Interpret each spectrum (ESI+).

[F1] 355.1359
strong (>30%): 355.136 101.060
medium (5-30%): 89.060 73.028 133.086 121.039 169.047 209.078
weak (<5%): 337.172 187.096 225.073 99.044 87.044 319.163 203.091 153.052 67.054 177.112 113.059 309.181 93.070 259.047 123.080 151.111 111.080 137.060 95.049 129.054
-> Tentative composition C15H24NaO8+. Estimated probability 0.80. Eluted at 3.3 min.

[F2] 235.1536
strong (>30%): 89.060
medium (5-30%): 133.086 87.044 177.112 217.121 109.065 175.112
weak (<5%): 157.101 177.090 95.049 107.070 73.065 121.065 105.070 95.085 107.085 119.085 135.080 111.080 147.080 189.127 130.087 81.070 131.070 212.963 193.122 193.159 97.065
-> Assigned ions: 109.065 C7H9O+, 89.060 C4H9O2+, 87.044 C4H7O2+. Ion C11H23O5+, likely [M+H]+ of C11H22O5; structure open. Estimated probability 0.82. Eluted at 3.3 min.

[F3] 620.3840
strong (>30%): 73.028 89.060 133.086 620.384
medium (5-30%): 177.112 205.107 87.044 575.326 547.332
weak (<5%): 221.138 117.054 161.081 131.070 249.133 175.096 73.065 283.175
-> Ion C27H58NO14+, likely [M+NH4]+ of C27H54O14; structure open. Estimated probability 0.86. Eluted at 3.5 min.
Candidates for C27H54O14 [M+NH4]+, with the chance of each: CCOC(=O)CCOCCOCCOCCOCCOCCOCCOCCOCCOCCOCCOCCO: 33%; OCCOCCOCCOCCOCCOCCOCCOCCOCCOCCOCCOCCOCC1CO1: 16%; not listed: 51%

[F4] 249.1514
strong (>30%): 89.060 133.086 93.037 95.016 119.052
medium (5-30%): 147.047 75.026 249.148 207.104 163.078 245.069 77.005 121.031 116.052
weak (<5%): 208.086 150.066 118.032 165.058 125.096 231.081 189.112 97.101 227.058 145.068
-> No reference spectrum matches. Candidate ion formulas, none certain: C12H25O3S+ 0.87. If right, neutral C12H24O3S, [M+H]+. Mass differences fit C3H6 to 207.104. Small ions: 89.060 C4H9O2+. Commonly read as 89.060 (polyethylene glycol unit), though other structures fit. Eluted at 3.4 min.

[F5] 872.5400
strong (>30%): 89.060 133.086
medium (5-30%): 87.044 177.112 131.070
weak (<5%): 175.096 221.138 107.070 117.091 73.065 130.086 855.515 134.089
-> [M+NH4]+ of C38H78O20, probably OCCOCCOCCOCCOCCOCCOCCOCCOCCOCCOCCOCCOCCOCCOCCOCCOCCOCCOCCO. Estimated probability 0.73. Eluted at 3.7 min.
Candidates for C38H78O20 [M+NH4]+, with the chance of each: OCCOCCOCCOCCOCCOCCOCCOCCOCCOCCOCCOCCOCCOCCOCCOCCOCCOCCOCCO: 73%; not listed: 27%

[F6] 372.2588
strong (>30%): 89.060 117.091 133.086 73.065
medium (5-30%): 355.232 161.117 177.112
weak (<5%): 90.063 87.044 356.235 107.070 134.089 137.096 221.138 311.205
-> [M+NH4]+ of C16H34O8, probably CCOCCOCCOCCOCCOCCOCCOCCO. Estimated probability 0.73. Eluted at 3.2 min.
Candidates for C16H34O8 [M+NH4]+, with the chance of each: CCOCCOCCOCCOCCOCCOCCOCCO: 73%; not listed: 27%

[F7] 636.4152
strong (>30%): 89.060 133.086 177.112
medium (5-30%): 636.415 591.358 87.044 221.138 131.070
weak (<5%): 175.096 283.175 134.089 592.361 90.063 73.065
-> Ion C28H62NO14+, likely [M+NH4]+ of C28H58O14; structure open. Estimated probability 0.75. Eluted at 3.3 min.
Candidates for C28H58O14 [M+NH4]+, with the chance of each: CCOCCOCCOCCOCCOCCOCCOCCOCCOCCOCCOCCOCCOCCO: 44%; not listed: 56%

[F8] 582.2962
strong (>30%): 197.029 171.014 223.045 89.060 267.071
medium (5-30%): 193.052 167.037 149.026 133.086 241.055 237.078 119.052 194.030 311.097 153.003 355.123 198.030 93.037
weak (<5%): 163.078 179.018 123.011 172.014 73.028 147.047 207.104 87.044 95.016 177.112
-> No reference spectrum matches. Formula: undetermined. Small ions: 89.060 C4H9O2+. Commonly read as 89.060 (polyethylene glycol unit), though other structures fit. Eluted at 3.7 min.

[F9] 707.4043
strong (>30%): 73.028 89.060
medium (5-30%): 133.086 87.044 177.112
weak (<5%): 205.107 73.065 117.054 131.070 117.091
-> Main product ions: 205.107 C9H17O5+, 89.060 C4H9O2+, 87.044 C4H7O2+, 73.028 C3H5O2+. Tentative composition C31H63O17+. Estimated probability 0.69. Eluted at 3.7 min.
Candidates for C31H62O17 [M+H]+, with the chance of each: O=COCCOCCOCCOCCOCCOCCOCCOCCOCCOCCOCCOCCOCCOCCOCCO (in silico): 11%; O=C(O)CCOCCOCCOCCOCCOCCOCCOCCOCCOCCOCCOCCOCCOCCOCCO: 9%; COC(=O)COCCOCCOCCOCCOCCOCCOCCOCCOCCOCCOCCOCCOCCOCCO: 4%; not listed: 76%

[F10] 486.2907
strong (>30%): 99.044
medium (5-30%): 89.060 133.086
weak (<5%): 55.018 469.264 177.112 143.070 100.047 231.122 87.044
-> Fragments: 99.044 C5H7O2+, 89.060 C4H9O2+, 55.018 C3H3O+. [M+NH4]+ of C21H40O11; best candidate, uncertain: C=CC(=O)OCCOCCOCCOCCOCCOCCOCCOCCOCCO. Estimated probability 0.66. Eluted at 3.6 min.
Candidates for C21H40O11 [M+NH4]+, with the chance of each: C=CC(=O)OCCOCCOCCOCCOCCOCCOCCOCCOCCO: 66%; COC=C(C)C(=O)OCCOCCOCCOCCOCCOCCOCCOCCO: 6%; not listed: 28%

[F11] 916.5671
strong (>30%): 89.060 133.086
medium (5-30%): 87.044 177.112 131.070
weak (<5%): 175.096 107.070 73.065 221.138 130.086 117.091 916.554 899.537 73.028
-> [M+NH4]+ of C40H82O21, probably OCCOCCOCCOCCOCCOCCOCCOCCOCCOCCOCCOCCOCCOCCOCCOCCOCCOCCOCCOCCO. Estimated probability 0.77. Eluted at 3.8 min.
Candidates for C40H82O21 [M+NH4]+, with the chance of each: OCCOCCOCCOCCOCCOCCOCCOCCOCCOCCOCCOCCOCCOCCOCCOCCOCCOCCOCCOCCO: 77%; not listed: 23%

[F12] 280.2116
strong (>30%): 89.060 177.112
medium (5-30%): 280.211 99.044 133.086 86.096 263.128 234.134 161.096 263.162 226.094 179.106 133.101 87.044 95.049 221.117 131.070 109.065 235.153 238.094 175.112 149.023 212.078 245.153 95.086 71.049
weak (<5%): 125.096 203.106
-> Peaks explained: 99.044 C5H7O2+, 89.060 C4H9O2+. Tentative composition C13H30NO5+. Estimated probability 0.59. Eluted at 3.3 min.

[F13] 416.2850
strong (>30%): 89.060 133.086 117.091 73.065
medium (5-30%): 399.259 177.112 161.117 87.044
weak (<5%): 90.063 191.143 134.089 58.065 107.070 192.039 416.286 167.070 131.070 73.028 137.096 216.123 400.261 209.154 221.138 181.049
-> [M+NH4]+ of C18H38O9, probably 3,6,9,12,15,18,21,24-octaoxahexacosan-1-ol, CCOCCOCCOCCOCCOCCOCCOCCOCCO. Estimated probability 0.74. Eluted at 3.4 min.
Candidates for C18H38O9 [M+NH4]+, with the chance of each: 3,6,9,12,15,18,21,24-octaoxahexacosan-1-ol, CCOCCOCCOCCOCCOCCOCCOCCOCCO: 74%; not listed: 26%

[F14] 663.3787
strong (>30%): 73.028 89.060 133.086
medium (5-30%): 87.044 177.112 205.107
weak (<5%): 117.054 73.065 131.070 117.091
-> Tentative composition C29H59O16+. Estimated probability 0.74. Eluted at 3.7 min.

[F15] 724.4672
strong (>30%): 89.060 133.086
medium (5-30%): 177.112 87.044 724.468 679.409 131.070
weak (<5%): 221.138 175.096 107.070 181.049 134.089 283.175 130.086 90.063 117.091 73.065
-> Tentative composition C32H70NO16+. Estimated probability 0.59. Eluted at 3.5 min.
Candidates for C32H66O16 [M+NH4]+, with the chance of each: OCCOCCOCCOCCOCCOCCOCCOCCCCOCCOCCOCCOCCOCCOCCOCCO (in silico): 11%; CCOCCOCCOCCOCCOCCOCCOCCOCCOCCOCCOCCOCCOCCOCCOCCO: 4%; not listed: 85%

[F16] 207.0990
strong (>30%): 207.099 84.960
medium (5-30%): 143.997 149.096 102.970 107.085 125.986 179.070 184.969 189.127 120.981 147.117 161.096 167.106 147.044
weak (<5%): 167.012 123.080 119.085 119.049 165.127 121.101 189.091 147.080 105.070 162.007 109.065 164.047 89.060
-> Ion formula C10H16NaO3+; adduct and structure open. Another ion of the same compound would help confirm this. Eluted at 3.5 min.

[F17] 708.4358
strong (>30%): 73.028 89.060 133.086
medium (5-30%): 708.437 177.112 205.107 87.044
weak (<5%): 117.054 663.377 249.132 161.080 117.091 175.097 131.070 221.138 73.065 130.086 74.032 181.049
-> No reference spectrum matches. Candidate ion formulas, none certain: C31H66NO16+ 0.17. Small ions: 89.060 C4H9O2+, 87.044 C4H7O2+, 73.028 C3H5O2+. Commonly read as 89.060 (polyethylene glycol unit), though other structures fit. Eluted at 3.7 min.

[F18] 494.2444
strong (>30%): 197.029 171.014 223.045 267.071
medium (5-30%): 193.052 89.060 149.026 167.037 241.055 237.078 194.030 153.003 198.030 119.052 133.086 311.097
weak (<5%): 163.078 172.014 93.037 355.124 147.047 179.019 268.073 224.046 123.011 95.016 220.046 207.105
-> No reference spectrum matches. Formula: undetermined. Small ions: 89.060 C4H9O2+. Commonly read as 89.060 (polyethylene glycol unit), though other structures fit. Eluted at 3.6 min.

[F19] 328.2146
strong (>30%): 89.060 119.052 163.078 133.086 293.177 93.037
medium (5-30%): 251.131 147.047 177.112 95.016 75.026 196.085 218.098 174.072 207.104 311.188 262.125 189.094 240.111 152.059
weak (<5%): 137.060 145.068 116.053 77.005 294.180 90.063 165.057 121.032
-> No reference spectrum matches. Formula: undetermined. Mass differences fit NH3 to 311.188, H2O + NH3 to 293.177. Small ions: 89.060 C4H9O2+. Commonly read as 89.060 (polyethylene glycol unit), though other structures fit. Eluted at 3.6 min.

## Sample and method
Source given for the study: built environment
MS platform: Q Exactive
Study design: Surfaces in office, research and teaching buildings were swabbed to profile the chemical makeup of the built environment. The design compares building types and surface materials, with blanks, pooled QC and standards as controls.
This injection: method: C18 positive ESI Q Exactive Plus; material: metal surface swab; setting: research building; surface location: building_door_handle; extract: 50% ethanol
Study: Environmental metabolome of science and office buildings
Keywords: built environment
Accession: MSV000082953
